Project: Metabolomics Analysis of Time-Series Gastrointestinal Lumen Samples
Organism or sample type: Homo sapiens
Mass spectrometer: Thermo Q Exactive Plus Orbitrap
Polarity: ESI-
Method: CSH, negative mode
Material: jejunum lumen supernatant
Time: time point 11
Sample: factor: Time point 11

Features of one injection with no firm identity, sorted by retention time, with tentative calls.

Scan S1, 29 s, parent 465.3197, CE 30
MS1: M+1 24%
strong (>30%): 465.3188 [C27H45O6- (precursor)]
medium (5-30%): 447.3109 435.3092 [C26H43O5-] 73.0278
weak (<5%): 403.3061 401.3035 [C26H41O3-] 373.2745 300.9646 128.0505 115.0873 74.0228 72.9912
Assignment: [M-H]- of C27H46O6; a weak lead is CC(CCCC(CO)C(=O)O)C1CCC2C3C(O)CC4CC(O)CCC4(C)C3CC(O)C12C or something close to it. Confidence 0.55.

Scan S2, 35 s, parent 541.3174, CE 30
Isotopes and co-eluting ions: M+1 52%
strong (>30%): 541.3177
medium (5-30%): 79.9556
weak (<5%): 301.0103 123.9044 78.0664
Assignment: The ion is C29H49O7S-. A better scan would help confirm this.

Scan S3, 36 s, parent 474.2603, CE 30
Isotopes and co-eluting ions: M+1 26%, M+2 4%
strong (>30%): 474.2602 [C23H41NO7P- (precursor)] 171.0046 [C3H8O6P-] 78.9573
medium (5-30%): 400.2224 [C20H35NO5P-] 152.9940 [C3H6O5P-]
weak (<5%): 331.9279 199.1889 195.9314 136.1308 96.9679 [H2O4P-]
Assignment: Best ion formula, uncertain: C23H41NO7P-. Likely class: Glycerophospholipids. Confidence 0.78.

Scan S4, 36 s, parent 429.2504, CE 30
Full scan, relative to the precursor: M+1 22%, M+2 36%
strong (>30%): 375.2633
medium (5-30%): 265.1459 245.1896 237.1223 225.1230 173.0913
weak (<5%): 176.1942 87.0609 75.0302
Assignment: Tentative formulas, best first: C22H38ClN2O4-, score 0.17.

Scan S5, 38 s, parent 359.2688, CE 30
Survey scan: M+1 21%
strong (>30%): 359.2687 [C22H35N2O2- (precursor)] 209.1280 [C11H17N2O2-]
medium (5-30%): 245.1896 [C17H25O-] 221.1281 [C12H17N2O2-] 133.0644 [C9H9O-] 95.0485 [C6H7O-]
weak (<5%): 304.1985 276.9402 276.8871 243.1734 227.1797 194.9379 176.9265 150.0547 135.1159 109.0641 97.0640 89.9145 83.0483
Assignment: Best ion formula, uncertain: C22H35N2O2-. Confidence 0.78.

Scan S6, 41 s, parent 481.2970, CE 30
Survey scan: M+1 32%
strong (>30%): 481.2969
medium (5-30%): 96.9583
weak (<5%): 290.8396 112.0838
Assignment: Likely formula C27H46O5S ([M-H]-, ion C27H45O5S-).

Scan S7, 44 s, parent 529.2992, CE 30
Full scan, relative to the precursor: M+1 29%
strong (>30%): 529.2994 [C27H45O10- (precursor)] 279.2316 [C18H31O2-] 113.0227 [C5H5O3-]
medium (5-30%): 267.0708 [C9H15O9-] 249.0607 [C9H13O8-] 99.0070 [C4H3O3-] 95.0124 [C5H3O2-] 85.0278 [C4H5O2-] 75.0070 71.0122
weak (<5%): 511.2887 279.2827 223.0796 205.0705 175.0235 [C6H7O6-] 157.0123 129.0174 117.0178 103.0017 89.0227 87.0070 72.9915
Assignment: [M-H]- of C27H46O10; a weak lead is CCCCCC=CCC=CCCCCCCCC(=O)OCC(O)COC1OC(C(=O)O)C(O)C(O)C1O or something close to it. Likely class: Fatty Acyls. Confidence 0.51.
Structure candidates for C27H46O10 [M-H]-, most likely first: CCCCCC=CCC=CCCCCCCCC(=O)OCC(O)COC1OC(C(=O)O)C(O)C(O)C1O 0.37 | not listed 0.63

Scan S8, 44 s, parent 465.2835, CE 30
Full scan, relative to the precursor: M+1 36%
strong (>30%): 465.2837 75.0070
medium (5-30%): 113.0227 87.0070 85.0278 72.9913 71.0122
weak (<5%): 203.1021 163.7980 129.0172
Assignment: The ion is C26H41O7-. Another ion of the same compound would help confirm this.

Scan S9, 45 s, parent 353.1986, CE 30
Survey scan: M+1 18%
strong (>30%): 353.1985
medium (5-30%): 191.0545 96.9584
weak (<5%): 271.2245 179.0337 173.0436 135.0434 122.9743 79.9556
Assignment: Tentative formulas, best first: C16H33O6S-, score 0.82. If right, neutral C16H34O6S, [M-H]-. If C16H33O6S-: fragments: 271.2245 C16H31O3-, 191.0545 C7H11O6-, 173.0436 C7H9O5-, 135.0434 C8H7O2-, 122.9743 C2H3O4S-, 96.9584 HO4S-.

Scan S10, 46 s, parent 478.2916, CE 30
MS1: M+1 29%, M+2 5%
strong (>30%): 478.2916 [C23H45NO7P- (precursor)] 78.9574
medium (5-30%): 404.2554 [C20H39NO5P-] 171.0046 [C3H8O6P-] 152.9941 [C3H6O5P-]
weak (<5%): 196.9748 96.9679 [H2O4P-]
Assignment: The ion is C23H45NO7P-. Likely class: Glycerophospholipids. Confidence 0.99.

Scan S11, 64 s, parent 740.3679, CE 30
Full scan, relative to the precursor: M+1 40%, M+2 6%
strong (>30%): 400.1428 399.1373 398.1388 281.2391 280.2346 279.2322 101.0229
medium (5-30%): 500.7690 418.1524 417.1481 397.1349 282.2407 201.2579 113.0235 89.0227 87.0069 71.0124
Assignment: Not annotated.

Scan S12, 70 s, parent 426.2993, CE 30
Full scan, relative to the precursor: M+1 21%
strong (>30%): 426.2996 [C27H40NO3- (precursor)] 164.0699 [C9H10NO2-]
medium (5-30%): 147.0438 [C9H7O2-]
weak (<5%): 395.8952 336.9763 203.1035 112.1309 91.0539 [C7H7-] 84.0693
Assignment: A weak lead: FA 18:2 amide of phenylalanine, C27H41NO3, [M-H]-. Confidence 0.58.

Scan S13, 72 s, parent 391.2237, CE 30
strong (>30%): 255.2316 [C16H31O2-]
medium (5-30%): 391.2262 [C19H36O6P- (precursor)] 331.2656 152.9941 [C3H6O5P-]
weak (<5%): 348.8448 330.8883 255.2624
Assignment: Likely formula C19H37O6P ([M-H]-, ion C19H36O6P-). Likely class: Glycerophospholipids. Confidence 0.77. The spectrum may be mixed.
Structure candidates for C19H37O6P [M-H]-, most likely first: CPA(16:0/0:0), CCCCCCCCCCCCCCCC(=O)OCC1COP(=O)(O)O1 0.39 | not listed 0.61

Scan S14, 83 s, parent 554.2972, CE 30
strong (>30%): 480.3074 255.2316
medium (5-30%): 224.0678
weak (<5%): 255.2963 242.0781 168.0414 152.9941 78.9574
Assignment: Tentative formulas, best first: C28H44NO10-, score 0.09. The spectrum may be mixed.

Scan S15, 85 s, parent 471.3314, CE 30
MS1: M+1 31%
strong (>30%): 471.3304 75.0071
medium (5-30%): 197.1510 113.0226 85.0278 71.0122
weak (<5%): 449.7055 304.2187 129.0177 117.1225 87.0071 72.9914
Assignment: Tentative formulas, best first: C27H43N4O3-, score 0.16.

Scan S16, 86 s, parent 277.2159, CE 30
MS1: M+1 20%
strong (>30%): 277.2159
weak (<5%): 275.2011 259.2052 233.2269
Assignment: The ion is C18H29O2-. A better scan would help confirm this.

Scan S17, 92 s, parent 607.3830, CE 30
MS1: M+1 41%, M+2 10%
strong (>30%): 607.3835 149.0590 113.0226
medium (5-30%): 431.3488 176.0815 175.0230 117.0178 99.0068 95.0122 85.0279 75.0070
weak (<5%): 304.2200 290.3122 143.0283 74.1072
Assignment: Neutral losses: C6H8O6 to 431.3488.

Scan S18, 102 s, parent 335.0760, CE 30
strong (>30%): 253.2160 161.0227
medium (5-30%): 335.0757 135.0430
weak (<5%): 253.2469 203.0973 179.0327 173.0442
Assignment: Likely formula C16H16O8 ([M-H]-, ion C16H15O8-). Much of the strong signal is not assigned to this ion. The spectrum may be mixed.

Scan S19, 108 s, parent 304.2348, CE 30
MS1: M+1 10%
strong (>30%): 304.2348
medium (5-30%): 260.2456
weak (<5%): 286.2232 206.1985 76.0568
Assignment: The ion is C20H31O2-. The selected precursor is its M+1 isotope peak.

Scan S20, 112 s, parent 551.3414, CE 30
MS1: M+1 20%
strong (>30%): 255.2317 [C16H31O2-]
medium (5-30%): 491.1886 325.1053 253.0919 [C9H17O8-]
Assignment: Best ion formula, uncertain: C27H51O11-. Confidence 0.68.

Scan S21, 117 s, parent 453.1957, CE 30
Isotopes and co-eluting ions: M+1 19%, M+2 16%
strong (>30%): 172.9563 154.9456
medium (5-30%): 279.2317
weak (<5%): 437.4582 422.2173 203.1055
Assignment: Tentative formulas, best first: C20H37O7S2-, score 0.09.

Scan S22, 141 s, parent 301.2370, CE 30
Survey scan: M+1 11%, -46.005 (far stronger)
strong (>30%): 255.2318 [C16H31O2-]
medium (5-30%): 197.6370
weak (<5%): 255.2621 231.4605 197.6174 142.8205 114.5932 74.1601
Assignment: The ion is C17H33O4-. Likely class: Fatty Acyls. Confidence 1.00.
